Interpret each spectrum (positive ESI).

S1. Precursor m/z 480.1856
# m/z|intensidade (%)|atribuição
84.0808|18|C5H10N+
85.0285|7|C4H5O2+
102.0913|29|C5H12NO+
135.0439|62|C8H7O2+
141.0182|3|
180.1019|5|C10H14NO2+
203.0340|7|C11H7O4+
203.0701|21|C12H11O3+
286.1433|17|C17H20NO3+ (C6H10O7 lost)
304.1535|100|C17H22NO4+ (C6H8O6 lost)
305.1565|7|
480.1857|5|C23H30NO10+ precursor
What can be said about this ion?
C23H30NO10+; most likely C23H29NO10 as [M+H]+. No structure assigned. (p = 0.86). Retention 216 s.

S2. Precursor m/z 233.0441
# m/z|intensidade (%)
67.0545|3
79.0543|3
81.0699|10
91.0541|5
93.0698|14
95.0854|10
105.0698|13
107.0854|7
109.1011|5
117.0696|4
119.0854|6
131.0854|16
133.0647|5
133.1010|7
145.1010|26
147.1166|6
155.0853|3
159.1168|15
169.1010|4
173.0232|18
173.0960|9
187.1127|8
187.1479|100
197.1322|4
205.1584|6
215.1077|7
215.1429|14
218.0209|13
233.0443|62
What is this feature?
Best ion formula, uncertain: C12H9O5+. The call may need more than this one scan. Retention 224 s.

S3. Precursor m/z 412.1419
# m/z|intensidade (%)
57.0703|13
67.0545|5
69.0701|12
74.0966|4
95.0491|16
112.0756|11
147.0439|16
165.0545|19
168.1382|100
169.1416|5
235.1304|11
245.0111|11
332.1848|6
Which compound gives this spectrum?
Low-mass fragments fit 168.1382 C10H18NO+, 112.0756 C6H10NO+, 95.0491 C6H7O+, 69.0701 C5H9+, 57.0703 C4H9+. Ranked ion formulas (unconfirmed): C22H23ClN3O3+ (score 0.19, explains 90%). Retention 225 s.

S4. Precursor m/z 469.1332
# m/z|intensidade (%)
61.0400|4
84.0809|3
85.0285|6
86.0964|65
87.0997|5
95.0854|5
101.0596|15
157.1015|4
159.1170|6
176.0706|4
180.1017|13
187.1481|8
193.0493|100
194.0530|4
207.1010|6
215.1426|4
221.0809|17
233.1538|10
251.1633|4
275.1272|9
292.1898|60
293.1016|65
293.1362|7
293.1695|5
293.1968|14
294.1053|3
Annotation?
Precursor loses C6H8O6 to 293.1016. Low-mass fragments fit 159.1170 C12H15+, 101.0596 C5H9O2+, 86.0964 C5H12N+, 85.0285 C4H5O2+. Possible markers: 86.0964 (leucine or isoleucine immonium). Retention 226 s.

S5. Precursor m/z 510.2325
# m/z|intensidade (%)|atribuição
70.0654|12|C4H8N+
86.0600|4|
86.0964|4|
88.0757|75|C4H10NO+
114.0549|6|C5H8NO2+
123.0439|13|C7H7O2+
212.1644|11|C12H22NO2+
224.1643|7|C13H22NO2+
233.0441|17|C12H9O5+
255.2109|5|C19H27+
317.1014|5|C17H17O6+ (C8H19NO4 lost)
334.2007|100|C19H28NO4+ (C6H8O6 lost)
335.2043|8|
Identity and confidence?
C25H36NO10+; most likely C25H35NO10 as [M+H]+. No structure assigned. (p = 0.86). Retention 228 s.

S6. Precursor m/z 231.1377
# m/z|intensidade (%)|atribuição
67.0546|16|C5H7+ (C10H12O2 lost)
69.0702|8|C5H9+ (C10H10O2 lost)
79.0543|14|C6H7+ (C9H12O2 lost)
81.0700|11|C6H9+ (C9H10O2 lost)
91.0542|21|C7H7+ (C8H12O2 lost)
93.0699|20|C7H9+ (C8H10O2 lost)
95.0854|11|C7H11+ (C8H8O2 lost)
105.0699|20|C8H9+ (C7H10O2 lost)
107.0855|20|C8H11+ (C7H8O2 lost)
109.1011|20|C8H13+ (C7H6O2 lost)
111.0441|5|C6H7O2+ (C9H12 lost)
117.0697|12|C9H9+ (C6H10O2 lost)
119.0854|6|C9H11+ (C6H8O2 lost)
121.1010|7|C9H13+ (C6H6O2 lost)
125.0598|6|C7H9O2+ (C8H10 lost)
129.0697|14|C10H9+ (C5H10O2 lost)
131.0854|26|C10H11+ (C5H8O2 lost)
133.1009|6|C10H13+ (C5H6O2 lost)
135.0438|7|C8H7O2+ (C7H12 lost)
137.0598|5|C8H9O2+ (C7H10 lost)
143.0855|26|C11H11+ (C4H8O2 lost)
145.1012|18|C11H13+ (C4H6O2 lost)
149.0598|10|C9H9O2+ (C6H10 lost)
157.1011|24|C12H13+ (C3H6O2 lost)
159.1168|20|C12H15+ (C3H4O2 lost)
171.0800|5|C12H11O+ (C3H8O lost)
175.0387|6|
175.0752|7|C11H11O2+ (C4H8 lost)
185.0960|5|C13H13O+ (C2H6O lost)
185.1322|32|C14H17+ (CH2O2 lost)
189.0908|12|C12H13O2+ (C3H6 lost)
203.1064|9|C13H15O2+ (C2H4 lost)
213.1272|29|C15H17O+ (H2O lost)
215.0576|78|
216.0611|35|
231.1378|100|C15H19O2+ precursor
Which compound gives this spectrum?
The ion is C15H19O2+. Class: Prenol lipids. (p = 1.00). Retention 234 s.

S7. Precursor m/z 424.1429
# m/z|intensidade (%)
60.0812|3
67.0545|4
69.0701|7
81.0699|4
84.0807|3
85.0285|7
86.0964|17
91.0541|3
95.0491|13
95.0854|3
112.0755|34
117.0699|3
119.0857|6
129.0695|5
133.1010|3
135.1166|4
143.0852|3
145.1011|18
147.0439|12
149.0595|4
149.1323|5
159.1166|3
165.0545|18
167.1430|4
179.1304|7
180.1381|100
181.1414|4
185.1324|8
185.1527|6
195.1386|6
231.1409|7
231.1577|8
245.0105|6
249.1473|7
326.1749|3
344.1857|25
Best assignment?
Precursor loses SO3 to 344.1857. Low-mass fragments fit 145.1011 C11H13+, 119.0857 C9H11+, 112.0755 C6H10NO+, 95.0491 C6H7O+, 86.0964 C5H12N+, 85.0285 C4H5O2+, 69.0701 C5H9+. Possible markers: 86.0964 (leucine or isoleucine immonium). Ranked ion formulas (unconfirmed): C20H26NO7S+ (score 0.12, explains 93%). Retention 234 s.

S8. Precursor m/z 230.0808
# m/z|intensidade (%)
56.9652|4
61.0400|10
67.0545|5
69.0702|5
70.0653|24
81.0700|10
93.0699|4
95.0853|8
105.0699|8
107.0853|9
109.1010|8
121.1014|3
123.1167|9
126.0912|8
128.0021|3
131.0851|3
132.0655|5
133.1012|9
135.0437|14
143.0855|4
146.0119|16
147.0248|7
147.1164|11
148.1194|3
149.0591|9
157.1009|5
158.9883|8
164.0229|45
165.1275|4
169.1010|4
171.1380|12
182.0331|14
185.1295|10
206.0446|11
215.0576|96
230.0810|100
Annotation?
C13H12NO3+; most likely C13H11NO3 as [M+H]+. No structure assigned. Retention 236 s.

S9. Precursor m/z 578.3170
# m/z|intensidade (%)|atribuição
60.0812|10|C3H10N+
85.0284|46|C4H5O2+
95.0857|6|C7H11+
114.0662|25|
121.1009|4|
135.1171|3|
144.1020|4|
177.1633|11|C13H21+
187.1490|5|C14H19+
195.1743|4|
203.0340|17|C11H7O4+
259.1902|23|C14H27O4+
297.2027|3|
325.2018|3|
366.2993|3|
402.2851|100|C21H40NO6+ (C6H8O6 lost)
Which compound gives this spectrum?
C27H48NO12+; most likely C27H47NO12 as [M+H]+. No structure assigned. (p = 0.87). Retention 240 s.

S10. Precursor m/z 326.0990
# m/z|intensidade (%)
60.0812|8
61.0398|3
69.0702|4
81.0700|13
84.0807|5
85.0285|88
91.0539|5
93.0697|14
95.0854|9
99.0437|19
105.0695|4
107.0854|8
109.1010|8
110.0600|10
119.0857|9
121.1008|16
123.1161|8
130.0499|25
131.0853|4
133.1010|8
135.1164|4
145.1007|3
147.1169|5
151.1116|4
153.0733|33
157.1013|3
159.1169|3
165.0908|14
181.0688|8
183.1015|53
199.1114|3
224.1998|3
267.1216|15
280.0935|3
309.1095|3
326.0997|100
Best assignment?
Low-mass fragments fit 147.1169 C11H15+, 133.1010 C10H13+, 130.0499 C5H8NO3+, 123.1161 C9H15+, 121.1008 C9H13+, 119.0857 C9H11+, 110.0600 C6H8NO+, 109.1010 C8H13+, 107.0854 C8H11+, 95.0854 C7H11+, 93.0697 C7H9+, 91.0539 C7H7+, 85.0285 C4H5O2+, 84.0807 C5H10N+, 81.0700 C6H9+, 60.0812 C3H10N+. Possible markers: 85.0285 (the acylcarnitine marker). Retention 245 s.

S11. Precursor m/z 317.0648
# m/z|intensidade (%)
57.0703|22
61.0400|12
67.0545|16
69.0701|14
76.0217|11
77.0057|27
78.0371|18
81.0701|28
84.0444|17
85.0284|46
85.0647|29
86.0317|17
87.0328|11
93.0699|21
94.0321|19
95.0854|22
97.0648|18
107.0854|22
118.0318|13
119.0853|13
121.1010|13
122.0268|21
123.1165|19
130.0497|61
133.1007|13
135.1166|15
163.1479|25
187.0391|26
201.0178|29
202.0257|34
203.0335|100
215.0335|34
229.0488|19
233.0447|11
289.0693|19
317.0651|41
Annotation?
The ion is C16H13O7+. Retention 249 s.

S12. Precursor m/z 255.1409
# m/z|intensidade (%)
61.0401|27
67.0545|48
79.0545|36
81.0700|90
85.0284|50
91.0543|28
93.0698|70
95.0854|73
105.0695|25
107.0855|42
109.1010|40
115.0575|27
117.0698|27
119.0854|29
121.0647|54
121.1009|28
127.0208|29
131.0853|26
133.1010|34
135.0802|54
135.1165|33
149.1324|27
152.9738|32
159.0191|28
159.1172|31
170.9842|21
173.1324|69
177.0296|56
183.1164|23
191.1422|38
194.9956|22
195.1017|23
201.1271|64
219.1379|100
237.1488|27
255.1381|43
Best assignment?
Ranked ion formulas (unconfirmed): C14H23O2S+ (score 0.79, explains 91%). Assuming C14H23O2S+: main product ions: 219.1379 C14H19O2+, 201.1271 C14H17O+, 191.1422 C13H19O+, 183.1164 C14H15+, 173.1324 C13H17+, 159.1172 C12H15+, 149.1324 C11H17+, 135.1165 C10H15+, 135.0802 C9H11O+, 133.1010 C10H13+, 131.0853 C10H11+, 127.0208 C6H7OS+, 121.1009 C9H13+, 121.0647 C8H9O+, 119.0854 C9H11+, 117.0698 C9H9+, 115.0575 C6H11S+, 109.1010 C8H13+, 107.0855 C8H11+, 105.0695 C8H9+, 95.0854 C7H11+, 93.0698 C7H9+, 91.0543 C7H7+, 85.0284 C4H5O2+, 81.0700 C6H9+, 79.0545 C6H7+, 67.0545 C5H7+. Retention 249 s.

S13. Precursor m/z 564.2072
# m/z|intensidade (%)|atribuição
55.0547|7|C4H7+
71.0494|15|C4H7O+
81.0699|6|C6H9+
83.0492|15|C5H7O+
85.0284|8|C4H5O2+
109.1012|5|C8H13+
123.1165|3|
133.1009|4|C10H13+
151.1116|13|C10H15O+
169.1222|21|C10H17O2+
203.0337|100|C11H7O4+
204.0370|6|
283.0959|13|C17H15O4+
387.2943|5|
Best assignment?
C27H34NO12+; most likely C27H30O12 as [M+NH4]+. No structure assigned. (p = 0.81). Retention 250 s.

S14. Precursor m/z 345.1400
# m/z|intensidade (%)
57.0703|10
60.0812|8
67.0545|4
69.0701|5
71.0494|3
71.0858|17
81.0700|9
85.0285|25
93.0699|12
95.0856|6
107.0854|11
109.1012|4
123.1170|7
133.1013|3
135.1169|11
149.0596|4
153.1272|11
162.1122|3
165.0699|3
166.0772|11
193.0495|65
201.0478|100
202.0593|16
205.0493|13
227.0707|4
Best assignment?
Low-mass fragments fit 153.1272 C10H17O+, 135.1169 C10H15+, 123.1170 C9H15+, 107.0854 C8H11+, 95.0856 C7H11+, 93.0699 C7H9+, 85.0285 C4H5O2+, 81.0700 C6H9+, 71.0858 C5H11+, 69.0701 C5H9+, 60.0812 C3H10N+, 57.0703 C4H9+. Possible markers: 85.0285 (the acylcarnitine marker). Retention 257 s.

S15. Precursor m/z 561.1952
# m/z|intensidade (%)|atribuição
59.0495|6|C3H7O+
69.0701|5|C5H9+
71.0493|8|C4H7O+
81.0700|12|C6H9+
89.0595|6|C4H9O2+
93.0698|16|C7H9+
95.0854|8|C7H11+
107.0857|12|C8H11+
109.1011|7|C8H13+
121.1012|14|C9H13+
135.1167|24|C10H15+
153.1272|66|C10H17O+
203.0341|9|C11H7O4+
215.0323|9|
231.0285|10|C12H7O5+
233.0442|100|C12H9O5+
385.1624|37|
What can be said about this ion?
C28H33O12+; most likely C28H32O12 as [M+H]+. No structure assigned. (p = 0.84). Retention 260 s.
Ranked candidates for C28H32O12 [M+H]+: 0.11 C=C(C)C(CCC(C)=CCOc1c2occc2c(OC)c2ccc(=O)oc12)OC1OC(C(=O)O)C(O)C(O)C1O (in silico); 0.89 something else

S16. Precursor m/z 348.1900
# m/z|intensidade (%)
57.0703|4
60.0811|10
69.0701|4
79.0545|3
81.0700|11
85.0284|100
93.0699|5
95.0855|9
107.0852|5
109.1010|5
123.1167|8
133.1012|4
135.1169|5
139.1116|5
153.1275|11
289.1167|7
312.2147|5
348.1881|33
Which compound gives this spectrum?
Low-mass fragments fit 153.1275 C10H17O+, 139.1116 C9H15O+, 135.1169 C10H15+, 123.1167 C9H15+, 95.0855 C7H11+, 93.0699 C7H9+, 85.0284 C4H5O2+, 81.0700 C6H9+, 60.0811 C3H10N+. Possible markers: 85.0284 (the acylcarnitine marker). Retention 260 s.

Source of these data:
Organism: Homo sapiens
Mass spectrometer: Q Exactive
Preparation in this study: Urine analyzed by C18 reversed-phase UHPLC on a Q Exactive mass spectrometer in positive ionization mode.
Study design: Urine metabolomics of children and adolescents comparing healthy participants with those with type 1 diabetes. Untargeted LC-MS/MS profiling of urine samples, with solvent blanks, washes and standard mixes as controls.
Clinical group: healthy
Method: C18 RP-UHPLC positive mode, Q Exactive
Material: urine
Title: SEED Grants - - Urine
